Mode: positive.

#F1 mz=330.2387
72.081;100 C4H10N+
171.149;60 C9H19N2O+
86.096;39 C5H12N+
199.144;26 C10H19N2O2+
173.131;20 C13H17+
185.165;17 C10H21N2O+
70.065;10 C4H8N+
84.081;8 C5H10N+
231.171;7 C11H23N2O3+
172.153;7
213.161;6 C11H21N2O2+
170.062;6
201.127;6 C14H17O+
116.107;5 C6H14NO+
73.084;5
95.087;5 C7H11+
132.102;4 C6H14NO2+
313.220;4
171.118;4 C13H15+
ID: Ion C16H32N3O4+, likely [M+H]+ of C16H31N3O4; structure open. Elutes at 2.1 min.
Candidates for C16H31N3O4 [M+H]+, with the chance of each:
  Val-Val-Leu, CC(C)CC(NC(=O)C(NC(=O)C(N)C(C)C)C(C)C)C(=O)O: 0.29
  Val-Val-Ile, CCC(C)C(NC(=O)C(NC(=O)C(N)C(C)C)C(C)C)C(=O)O: 0.18
  not listed: 0.53

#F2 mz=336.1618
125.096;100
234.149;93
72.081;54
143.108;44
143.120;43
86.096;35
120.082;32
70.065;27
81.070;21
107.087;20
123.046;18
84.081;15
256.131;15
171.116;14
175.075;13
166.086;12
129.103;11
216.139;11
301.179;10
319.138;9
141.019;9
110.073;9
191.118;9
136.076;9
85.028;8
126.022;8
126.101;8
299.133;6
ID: Small ions: 107.087 C8H11+, 86.096 C5H12N+, 85.028 C4H5O2+, 84.081 C5H10N+, 81.070 C6H9+, 72.081 C4H10N+, 70.065 C4H8N+. Possible markers: 86.096 (leucine or isoleucine immonium), 84.081 (lysine or pipecolate immonium), 70.065 (proline immonium). Elutes at 2.1 min.

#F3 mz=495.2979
495.297;100 precursor
86.096;32 C5H12N+
110.071;32 C5H8N3+
70.065;24 C4H8N+
84.081;23 C5H10N+
155.118;23 C8H15N2O+
112.112;21 C7H14N+
466.268;20 C27H36N3O4+
100.077;20 C5H10NO+
72.081;18 C4H10N+
120.081;17 C8H10N+
269.160;11 C12H21N4O3+
136.076;10 C8H10NO+
98.096;10 C6H12N+
467.282;8
478.278;8
129.104;8
56.050;7 C3H6N+
129.140;7
225.095;7
452.263;6
271.100;6
145.063;6
421.221;6 C24H29N4O3+
84.045;5 C4H6NO+
213.095;5
116.072;5
98.061;5 C5H8NO+
ID: Ion C28H39N4O4+, likely [M+H]+ of C28H38N4O4; structure open. Elutes at 2.2 min.
Candidates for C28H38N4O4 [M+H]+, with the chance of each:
  O=C1CC2NCCCNCCCCN(CCCN1)C(=O)CCc1ccc(O)c(c1)Oc1ccc2cc1 (in silico): 0.17
  not listed: 0.83

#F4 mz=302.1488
159.092;100 C10H11N2+
285.123;50 C16H17N2O3+
143.118;46 C7H15N2O+
86.096;42 C5H12N+
70.065;32 C4H8N+
116.071;25 C5H10NO2+
114.055;24 C5H8NO2+
170.060;23 C11H8NO+
132.081;20 C9H10N+
144.081;15 C10H10N+
285.185;13
130.065;12 C9H8N+
160.095;12
286.131;11
72.081;10 C4H10N+
171.116;10 C13H15+
267.174;8
257.128;8 C15H17N2O2+
132.102;7 C6H14NO2+
302.148;6 precursor
145.101;6 C11H13+
172.076;6 C11H10NO+
239.179;6
107.087;6
95.087;6 C7H11+
93.070;6 C7H9+
84.082;6 C5H10N+
183.118;6 C14H15+
ID: Likely trp-pro, NC(Cc1c[nH]c2ccccc12)C(=O)N1CCCC1C(=O)O or a close isomer (C16H19N3O3, [M+H]+). Elutes at 2.2 min.
Candidates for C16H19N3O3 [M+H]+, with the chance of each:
  trp-pro, NC(Cc1c[nH]c2ccccc12)C(=O)N1CCCC1C(=O)O: 0.78
  not listed: 0.22

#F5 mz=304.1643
72.081;100 C4H10N+
163.075;85 C10H11O2+
188.071;67 C11H10NO2+
205.097;54 C11H13N2O2+
86.096;43 C5H12N+
287.200;41
269.190;37
135.081;35 C9H11O+
70.065;31 C4H8N+
120.081;24 C8H10N+
288.089;23
159.092;22 C10H11N2+
251.179;20
110.071;20 C5H8N3+
287.143;18
84.081;18 C5H10N+
145.103;17
107.087;15 C8H11+
179.071;14 C10H11O3+
95.086;14 C7H11+
93.071;14 C7H9+
119.086;13 C9H11+
285.189;12
169.101;12 C13H13+
197.084;12
157.101;12 C12H13+
144.081;12 C10H10N+
181.088;12
ID: Likely Val-trp, CC(C)C(N)C(=O)NC(Cc1c[nH]c2ccccc12)C(=O)O or a close isomer (C16H21N3O3, [M+H]+). Class: Carboxylic acids and derivatives. Elutes at 2.1 min.
Candidates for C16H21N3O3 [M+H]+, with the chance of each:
  Val-trp, CC(C)C(N)C(=O)NC(Cc1c[nH]c2ccccc12)C(=O)O: 0.84
  not listed: 0.16

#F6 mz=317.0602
317.060;100 precursor
86.096;71 C5H12N+
72.081;52 C4H10N+
148.004;43
85.040;34 C3H5N2O+
84.081;32 C5H10N+
70.065;29 C4H8N+
120.082;24
283.072;24 C10H16N2NaO4S+
159.115;24
110.073;21
126.022;17 C2H8NO3S+
187.108;17 C8H15N2O3+
219.138;16
136.078;16
233.991;14 C7H8NO4S2+
129.104;13
147.116;11
173.131;11
74.061;10 C3H8NO+
125.098;10
130.088;10
151.041;10
60.045;9 C2H6NO+
158.120;8
116.072;8
258.048;8
142.071;8
ID: Ion C10H18N2NaO4S2+, likely [M+Na]+ of C10H18N2O4S2; structure open. Another ion of the same compound would help confirm this. Elutes at 2.0 min.

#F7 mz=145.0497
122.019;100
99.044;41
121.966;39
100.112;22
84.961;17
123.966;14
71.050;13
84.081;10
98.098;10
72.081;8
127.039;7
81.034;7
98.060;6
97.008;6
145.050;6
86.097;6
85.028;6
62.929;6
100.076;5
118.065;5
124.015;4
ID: Mass differences fit CH2O2 to 99.044, C2H2O3 to 71.050. Small ions: 85.028 C4H5O2+, 71.050 C4H7O+. Elutes at 2.1 min.

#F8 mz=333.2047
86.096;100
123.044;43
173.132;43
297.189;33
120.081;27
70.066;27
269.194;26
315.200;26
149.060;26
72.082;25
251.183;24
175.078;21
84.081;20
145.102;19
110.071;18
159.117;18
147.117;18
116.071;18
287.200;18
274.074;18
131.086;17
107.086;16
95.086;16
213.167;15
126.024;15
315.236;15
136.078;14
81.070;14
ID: Mass differences fit CH2O2 to 287.200. Small ions: 159.117 C12H15+, 147.117 C11H15+, 145.102 C11H13+, 131.086 C10H11+, 120.081 C8H10N+, 116.071 C5H10NO2+, 107.086 C8H11+, 95.086 C7H11+, 86.096 C5H12N+, 84.081 C5H10N+, 81.070 C6H9+, 72.082 C4H10N+, 70.066 C4H8N+. Possible markers: 120.081 (phenylalanine immonium), 86.096 (leucine or isoleucine immonium), 84.081 (lysine or pipecolate immonium). Elutes at 2.1 min.

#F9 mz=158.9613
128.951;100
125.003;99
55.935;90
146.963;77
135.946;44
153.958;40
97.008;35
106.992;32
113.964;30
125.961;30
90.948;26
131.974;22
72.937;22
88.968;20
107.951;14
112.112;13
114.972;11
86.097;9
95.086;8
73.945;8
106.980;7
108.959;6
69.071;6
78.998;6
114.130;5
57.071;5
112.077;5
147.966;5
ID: Likely inorganic or metal-containing ion. Elutes at 2.2 min.

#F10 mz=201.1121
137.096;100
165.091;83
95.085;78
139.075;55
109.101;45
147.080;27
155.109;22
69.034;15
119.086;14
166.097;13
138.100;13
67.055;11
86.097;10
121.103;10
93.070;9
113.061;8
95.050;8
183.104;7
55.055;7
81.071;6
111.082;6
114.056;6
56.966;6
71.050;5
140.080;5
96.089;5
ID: Mass differences fit 2 H2O to 165.091, 3 H2O to 147.080, CH2O2 + H2O to 137.096. Small ions: 111.082 C7H11O+, 109.101 C8H13+, 95.085 C7H11+, 95.050 C6H7O+, 93.070 C7H9+, 81.071 C6H9+, 71.050 C4H7O+, 69.034 C4H5O+, 67.055 C5H7+, 55.055 C4H7+. Elutes at 2.2 min.

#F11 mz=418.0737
126.022;100 C2H8NO3S+
146.027;86 C5H8NO2S+
118.032;61 C4H8NOS+
148.039;60 C8H6NO2+
339.228;50
76.022;29 C2H6NS+
86.096;25 C5H12N+
271.041;18 C7H15N2O5S2+
276.195;15
321.217;12
239.015;11
70.065;10 C4H8N+
84.081;8 C5H10N+
72.082;8 C4H10N+
136.076;7 C8H10NO+
253.031;7 C7H13N2O4S2+
104.053;6 C4H10NS+
149.045;6
229.031;6
56.050;5 C3H6N+
275.216;5
130.086;5 C6H12NO2+
147.031;5
340.231;5
120.081;5 C8H10N+
129.103;4 C6H13N2O+
ID: Tentative composition C15H20N3O7S2+. Elutes at 2.1 min.

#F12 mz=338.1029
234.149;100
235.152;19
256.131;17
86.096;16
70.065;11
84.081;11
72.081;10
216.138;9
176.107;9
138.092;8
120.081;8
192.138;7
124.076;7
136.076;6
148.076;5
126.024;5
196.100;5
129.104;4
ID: Small ions: 120.081 C8H10N+, 86.096 C5H12N+, 84.081 C5H10N+, 72.081 C4H10N+, 70.065 C4H8N+. Possible markers: 86.096 (leucine or isoleucine immonium). Elutes at 2.2 min.

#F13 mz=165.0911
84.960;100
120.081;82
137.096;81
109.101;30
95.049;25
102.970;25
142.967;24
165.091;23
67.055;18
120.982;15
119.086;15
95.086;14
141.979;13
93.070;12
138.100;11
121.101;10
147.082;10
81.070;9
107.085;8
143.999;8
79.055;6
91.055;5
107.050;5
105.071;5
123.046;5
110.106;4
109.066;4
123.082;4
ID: Mass differences fit CO to 137.096, CO2 to 121.101, CH2O2 to 119.086. Small ions: 121.101 C9H13+, 120.081 C8H10N+, 119.086 C9H11+, 109.101 C8H13+, 107.085 C8H11+, 95.086 C7H11+, 93.070 C7H9+, 91.055 C7H7+, 81.070 C6H9+, 79.055 C6H7+, 67.055 C5H7+. Possible markers: 120.081 (phenylalanine immonium). Elutes at 2.2 min.

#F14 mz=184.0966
124.076;100 C7H10NO+
184.097;59 precursor
166.089;24
138.093;19
126.055;19 C6H8NO2+
84.960;13
117.981;11
125.081;11
84.045;10 C4H6NO+
174.021;10
137.098;9
110.061;9
83.086;8 C6H11+
93.071;8 C7H9+
116.973;8
95.087;7 C7H11+
86.097;7 C5H12N+
121.103;7
144.067;6
167.109;6
67.055;5 C5H7+
123.082;5 C8H11O+
70.066;5 C4H8N+
139.077;5
162.009;4
95.050;4 C6H7O+
ID: The ion is C9H14NO3+. A better scan would help confirm this. Elutes at 2.1 min.
Candidates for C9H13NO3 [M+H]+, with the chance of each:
  chaetoglocin C, CCC1CNC(=O)C(C(C)=O)=C1O: 0.16
  3-[[(Z)-4-oxopent-2-en-2-yl]amino]oxolan-2-one, CC(=O)C=C(C)NC1CCOC1=O: 0.03
  not listed: 0.81

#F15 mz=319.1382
125.096;100 C8H13O+
81.070;27 C6H9+
107.086;22 C8H11+
143.107;18 C8H15O2+
85.028;15 C4H5O2+
141.018;12 C6H5O4+
126.101;9
86.096;9
104.054;8
113.023;8 C5H5O3+
131.034;8 C5H7O4+
159.031;5
70.065;4
120.081;4
56.050;4
72.082;4
ID: Tentative composition C14H23O8+. Elutes at 2.1 min.

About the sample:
Organism: Mus musculus
MS platform: Q-Exactive
Preparation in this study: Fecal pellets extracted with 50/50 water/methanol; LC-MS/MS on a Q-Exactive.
Treatment: room air control
Medium: high-fat diet
Cage: 4
Material: feces
Dose: 8 weeks
Time: collection 6
Extract: 50/50 water/methanol
Latitude and longitude as deposited: 32.84 N, 117.26 W
Genotype: LDLR knockout
Setting: On counter
Project: Mouse Fecal Metabolites
Keywords: Mouse, Fecal, Feces
Repository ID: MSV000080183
